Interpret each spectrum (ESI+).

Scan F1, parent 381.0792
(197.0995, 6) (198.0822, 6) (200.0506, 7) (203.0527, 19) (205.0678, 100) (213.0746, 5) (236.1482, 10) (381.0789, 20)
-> Tentative composition C15H18NaO10+. This scan alone may not settle the call. Retention 0.3 min.

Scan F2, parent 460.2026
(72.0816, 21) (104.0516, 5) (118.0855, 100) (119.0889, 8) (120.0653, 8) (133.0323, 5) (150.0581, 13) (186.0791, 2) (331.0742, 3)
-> Small ions: 120.0653 C4H10NO3+, 118.0855 C5H12NO2+. Retention 0.3 min.

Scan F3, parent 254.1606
(70.0665, 3) (98.0594, 6)[C5H8NO+ loss of C6H12N4O] (122.0950, 3) (125.0704, 20)[C6H9N2O+ loss of C5H11N3O] (154.0709, 3) (167.1176, 26)[C9H15N2O+ loss of C2H5N3O] (194.1284, 4)[C10H16N3O+ loss of CH4N2O] (195.1123, 100)[C10H15N2O2+ loss of CH5N3] (196.1164, 10) (254.1606, 7)[C11H20N5O2+ precursor]
-> Tentatively Verpacamide A, NC(N)=NCCCC1NC(=O)C2CCCN2C1=O or a related isomer (C11H19N5O2, [M+H]+). Likely class: Carboxylic acids and derivatives. Estimated probability 0.68. Retention 0.4 min.
Structure candidates for C11H19N5O2 [M+H]+, most likely first: 0.68 Verpacamide A, NC(N)=NCCCC1NC(=O)C2CCCN2C1=O; 0.32 other

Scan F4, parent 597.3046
(98.9832, 6)[H4O4P+] (123.1159, 4)[C9H15+] (155.0097, 12)[C3H8O5P+] (263.2376, 7)[C18H31O+] (264.2363, 6) (337.2743, 100)[C21H37O3+] (338.2774, 13)
-> Tentatively the lipid LPI 18:2 (C27H49O12P, [M+H]+). Estimated probability 0.65. Retention 6.6 min.

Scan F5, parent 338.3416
(83.0851, 87)[C6H11+] (95.0858, 64)[C7H11+] (97.1006, 92)[C7H13+] (100.0748, 60)[C5H10NO+] (114.0911, 75)[C6H12NO+] (121.1001, 57)[C9H13+] (135.1156, 82)[C10H15+] (149.1318, 66)[C11H17+ loss of C11H27NO] (303.3049, 59)[C22H39+ loss of H2O + NH3] (338.3392, 100)[C22H44NO+ precursor]
-> Likely formula C22H43NO ([M+H]+, ion C22H44NO+). Likely class: Fatty Acyls. Estimated probability 0.96. Retention 9.7 min.

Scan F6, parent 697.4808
(95.0842, 6)[C7H11+] (105.0738, 5) (109.0990, 6) (147.1160, 6)[C11H15+] (245.2267, 7)[C18H29+] (263.2369, 18)[C18H31O+] (337.2735, 26)[C21H37O3+] (599.5031, 100)[C39H67O4+ loss of H3PO4] (600.5081, 41) (601.5066, 8)
-> Tentatively the lipid PA 36:4 (C39H69O8P, [M+H]+). Estimated probability 0.52. Retention 9.8 min.

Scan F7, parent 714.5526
(250.2521, 11)[C17H32N+] (262.2525, 100)[C18H32N+] (263.2548, 20) (280.2632, 15)[C18H34NO+] (516.4780, 21)[C34H62NO2+ loss of C6H14O7] (517.4815, 8) (518.4916, 6)[C34H64NO2+ loss of C6H12O7] (534.4884, 13)[C34H64NO3+ loss of C6H12O6] (575.5040, 38)[C37H67O4+ loss of C3H9NO5] (576.5080, 12)
-> Tentatively the lipid HexCer 34:2;O3 (C40H75NO9, [M+H]+). Estimated probability 0.54. Retention 10.0 min.

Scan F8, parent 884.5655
(98.0595, 3) (188.0914, 26)[C8H14NO4+] (263.2392, 5) (283.0185, 7)[C8H12O9P+] (283.9981, 3) (337.2742, 4)[C21H37O3+] (599.5042, 100)[C39H67O4+] (600.5089, 37) (601.5105, 10) (884.5677, 2)[C47H83NO12P+ precursor]
-> Tentative composition C47H83NO12P+. This ion alone may not settle the call. Estimated probability 0.78. Retention 10.3 min.

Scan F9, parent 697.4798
(95.0849, 8)[C7H11+] (109.0979, 8) (123.1165, 11)[C9H15+] (245.2268, 7)[C18H29+] (263.2378, 18) (337.2720, 20)[C21H37O3+] (338.2762, 6) (599.5026, 100)[C39H67O4+ loss of H3PO4] (600.5082, 44) (601.5035, 9)
-> Tentatively the lipid PA 36:4 (C39H69O8P, [M+H]+). Estimated probability 0.52. Retention 10.4 min.

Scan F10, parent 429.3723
(149.0953, 14)[C10H13O+] (151.0743, 17)[C9H11O2+] (163.1106, 15)[C11H15O+] (165.0550, 10) (165.0900, 100)[C10H13O2+] (167.0695, 47) (177.0900, 18)[C11H13O2+] (191.1059, 16)[C12H15O2+] (205.1214, 17)[C13H17O2+] (429.3731, 19)[C29H49O2+ precursor]
-> Tentative composition C29H49O2+. Estimated probability 0.58. Retention 10.6 min.
Structure candidates, most likely first: 0.30 Cc1c(C)c2c(c(C)c1O)C=CC(C)(CCCC(C)CCCC(C)CCCC(C)C)O2 as [M+H]+; 0.07 Tocopherylquinone, CC1=C(C)C(=O)C(CCC(C)(O)CCCC(C)CCCC(C)CCCC(C)C)=C(C)C1=O as [M+H-H2O]+; 0.63 other

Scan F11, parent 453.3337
(187.0353, 100)[C9H8NaO3+] (188.0390, 11) (205.0475, 4) (453.3334, 12)[C28H46NaO3+ precursor]
-> Tentative composition C28H46NaO3+. Estimated probability 0.58. Retention 10.7 min.
Structure candidates for C28H46O3 [M+Na]+, most likely first: 0.11 Cc1c(O)cc2c(c1C=O)OC(C)(CCCC(C)CCCC(C)CCCC(C)C)CC2; 0.10 Cc1cc(O)c(C=O)c2c1OC(C)(CCCC(C)CCCC(C)CCCC(C)C)CC2; 0.06 CC(=O)c1c(O)ccc2c1OC(C)(CCCC(C)CCCC(C)CCCC(C)C)CC2; 0.04 CC(=O)c1cc2c(cc1O)OC(C)(CCCC(C)CCCC(C)CCCC(C)C)CC2; 0.69 other

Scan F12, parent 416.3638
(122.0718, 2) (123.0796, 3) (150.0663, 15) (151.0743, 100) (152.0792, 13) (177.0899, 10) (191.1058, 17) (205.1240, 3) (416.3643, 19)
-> Tentative formulas, best first: C26H46N3O+, score 0.27. Retention 10.8 min.

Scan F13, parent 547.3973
(99.0787, 7) (243.1583, 26)[C13H23O4+] (277.2158, 16)[C18H29O2+] (295.2267, 30)[C18H31O3+] (298.3444, 10) (409.3296, 18) (431.3066, 7) (437.3625, 19)[C27H49O4+ loss of C4H7NaO2] (545.3936, 6) (547.3979, 100)
-> Tentative composition C31H56NaO6+. Retention 10.9 min.

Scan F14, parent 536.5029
(250.2547, 7) (256.2632, 6)[C16H34NO+] (262.2525, 100)[C18H32N+] (263.2556, 18) (280.2628, 15)[C18H34NO+] (282.2797, 22)[C18H36NO+] (299.3063, 6) (336.8052, 6) (363.7907, 8) (426.7974, 7)
-> Likely formula C34H65NO3 ([M+H]+, ion C34H66NO3+). This scan alone may not settle the call. Estimated probability 0.81. Retention 11.0 min.

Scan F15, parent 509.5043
(226.2165, 22)[C14H28NO+] (253.2647, 12) (254.2473, 100)[C16H32NO+] (255.2520, 20) (271.2746, 20)[C16H35N2O+] (281.2933, 15)[C18H37N2+] (282.2789, 82)[C18H36NO+] (283.2807, 14) (299.3065, 16) (310.3095, 18)[C20H40NO+ loss of C12H25NO]
-> Tentatively N-[2-(tetradecanoylamino)ethyl]hexadecanamide, CCCCCCCCCCCCCCCC(=O)NCCNC(=O)CCCCCCCCCCCCC or a related isomer (C32H64N2O2, [M+H]+). Likely class: Fatty Acyls. Estimated probability 0.50. Retention 11.2 min.
Structure candidates for C32H64N2O2 [M+H]+, most likely first: 0.50 N-[2-(tetradecanoylamino)ethyl]hexadecanamide, CCCCCCCCCCCCCCCC(=O)NCCNC(=O)CCCCCCCCCCCCC; 0.50 other

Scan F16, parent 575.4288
(127.1112, 11)[C8H15O+] (271.1884, 18) (293.1700, 6)[C15H26NaO4+] (409.3290, 9) (431.3108, 8)[C25H44NaO4+ loss of C8H16O2] (465.3939, 16)[C29H53O4+ loss of C4H7NaO2] (466.4059, 5) (487.3803, 6) (573.4905, 7) (575.4283, 100)[C33H60NaO6+ precursor]
-> Likely formula C33H60O6 ([M+Na]+, ion C33H60NaO6+). Likely class: Glycerolipids. This scan alone may not settle the call. Estimated probability 0.92. Retention 11.3 min.

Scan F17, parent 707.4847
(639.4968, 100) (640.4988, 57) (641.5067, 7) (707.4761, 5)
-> Tentative composition C42H68NaO7+. This ion alone may not settle the call. Estimated probability 0.63. Retention 11.6 min.

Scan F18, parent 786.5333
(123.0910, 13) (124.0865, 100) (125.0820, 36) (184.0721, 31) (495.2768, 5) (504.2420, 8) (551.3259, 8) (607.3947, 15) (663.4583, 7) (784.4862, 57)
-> Tentative composition C42H77NO10P+. This scan alone may not settle the call. Much of the strong signal is not assigned to this ion. Retention 11.8 min.

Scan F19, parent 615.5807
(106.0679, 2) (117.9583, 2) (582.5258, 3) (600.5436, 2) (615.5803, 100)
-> Likely inorganic or metal-containing ion. Estimated probability 0.65. Retention 11.9 min.

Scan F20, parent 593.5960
(282.2795, 5)[C18H36NO+] (309.3274, 15) (310.3102, 100)[C20H40NO+] (311.3125, 17) (312.3134, 3) (327.3364, 35)[C20H43N2O+] (328.3392, 9) (591.3822, 5) (593.6025, 9)[C38H77N2O2+ precursor]
-> [M+H]+ of C38H76N2O2; probably CCCCCCCCCCCCCCCCCC(=O)NCCNC(=O)CCCCCCCCCCCCCCCCC or a near isomer. Likely class: Fatty Acyls. Estimated probability 0.75. Retention 12.0 min.
Structure candidates for C38H76N2O2 [M+H]+, most likely first: 0.75 CCCCCCCCCCCCCCCCCC(=O)NCCNC(=O)CCCCCCCCCCCCCCCCC; 0.25 other

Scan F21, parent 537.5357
(281.2949, 12)[C18H37N2+] (282.2789, 100)[C18H36NO+] (283.2822, 20) (284.2859, 2) (299.3058, 19)[C18H39N2O+] (300.3088, 4) (537.5358, 4)[C34H69N2O2+ precursor]
-> Tentatively N-[2-(hexadecanoylamino)ethyl]hexadecanamide, CCCCCCCCCCCCCCCC(=O)NCCNC(=O)CCCCCCCCCCCCCCC or a related isomer (C34H68N2O2, [M+H]+). Likely class: Fatty Acyls. Estimated probability 0.68. Retention 12.0 min.
Structure candidates for C34H68N2O2 [M+H]+, most likely first: 0.68 N-[2-(hexadecanoylamino)ethyl]hexadecanamide, CCCCCCCCCCCCCCCC(=O)NCCNC(=O)CCCCCCCCCCCCCCC; 0.32 other

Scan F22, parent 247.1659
(83.0606, 3) (107.0583, 7) (124.0866, 100)[C6H10N3+ loss of C6H9N3] (125.0894, 7) (148.0856, 32)[C8H10N3+ loss of C4H9N3] (149.0866, 2) (165.1132, 16)[C8H13N4+ loss of C4H6N2] (189.1146, 3)
-> Tentative composition C12H19N6+. Estimated probability 0.74. Retention 13.2 min.

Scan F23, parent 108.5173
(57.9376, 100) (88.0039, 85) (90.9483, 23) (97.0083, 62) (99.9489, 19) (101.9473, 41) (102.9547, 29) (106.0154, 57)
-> Likely inorganic or metal-containing ion. This scan alone may not settle the call. Estimated probability 0.78. Retention 13.2 min.

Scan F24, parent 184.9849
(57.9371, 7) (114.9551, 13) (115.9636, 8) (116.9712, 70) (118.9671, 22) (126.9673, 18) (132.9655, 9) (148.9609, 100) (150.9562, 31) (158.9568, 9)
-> Likely inorganic or metal-containing ion. Estimated probability 0.80. Retention 13.2 min.

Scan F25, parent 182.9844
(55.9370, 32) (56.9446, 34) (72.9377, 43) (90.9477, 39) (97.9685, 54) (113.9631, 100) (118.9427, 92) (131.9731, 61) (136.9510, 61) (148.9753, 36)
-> Likely inorganic or metal-containing ion. Estimated probability 0.80. Retention 13.5 min.

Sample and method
Source given for the study: food metagenome
Instrument: maXis
Material: food and beverage
Method: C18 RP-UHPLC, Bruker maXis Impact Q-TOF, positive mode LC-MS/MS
Extract: ethanol
Project: Global Foodomics dataset 3500
